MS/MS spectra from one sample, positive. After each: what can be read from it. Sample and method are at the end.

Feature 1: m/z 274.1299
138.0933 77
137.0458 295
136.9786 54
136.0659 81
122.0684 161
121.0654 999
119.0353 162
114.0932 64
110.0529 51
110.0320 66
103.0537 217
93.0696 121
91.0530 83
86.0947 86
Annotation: By mass alone: 93.0696 C7H9+. Formula: undetermined. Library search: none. Eluted at 0.3 min.

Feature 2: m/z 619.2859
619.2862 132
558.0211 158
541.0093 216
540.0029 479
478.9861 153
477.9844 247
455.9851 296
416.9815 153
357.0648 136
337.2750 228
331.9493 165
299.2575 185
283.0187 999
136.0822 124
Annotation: Ion formula probably C27H49NaO12P+. This ion alone may not settle the call. Much of the strong signal is not assigned to this ion. Eluted at 6.2 min.

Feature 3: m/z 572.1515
442.7289 92
432.9171 88
390.0401 86
382.8578 127
378.9781 131
268.1275 90
245.1103 88
230.1644 111 C14H20N3+
228.9807 109
217.0774 101
171.0258 94
153.0565 86
152.0557 999
135.0292 85
Annotation: Ion formula probably C20H27N7O11P+. Eluted at 2.7 min.
Possible structures for C20H26N7O11P [M+H]+ (probability): Cc1cn(C2CC(OP(=O)(O)OCC3OC(n4cnc5c(=O)[nH]c(N)nc54)CC3O)C(CO)O2)c(=O)[nH]c1=O (27%); Cc1cn(C2CC(CO)C(OP(=O)(O)OCC3OC(n4cnc5c(=O)[nH]c(N)nc54)CC3O)O2)c(=O)[nH]c1=O (4%); Cc1c2n(c(=O)[nH]c1=O)COC(CO)(COP(=O)(O)OC1CC(n3cnc4c(=O)[nH]c(N)nc43)OC1CO)C2 (3%); not listed (66%)

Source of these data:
Species named by the depositors: Homo sapiens
Instrument: maXis
Preparation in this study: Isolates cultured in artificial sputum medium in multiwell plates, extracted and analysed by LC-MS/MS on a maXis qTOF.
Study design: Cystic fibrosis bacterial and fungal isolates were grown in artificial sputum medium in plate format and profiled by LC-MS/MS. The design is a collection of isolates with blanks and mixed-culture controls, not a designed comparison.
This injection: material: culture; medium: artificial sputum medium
Dataset: CF Strains ASM Media
Keywords: Cystic Fibrosis, isolates, pathogen
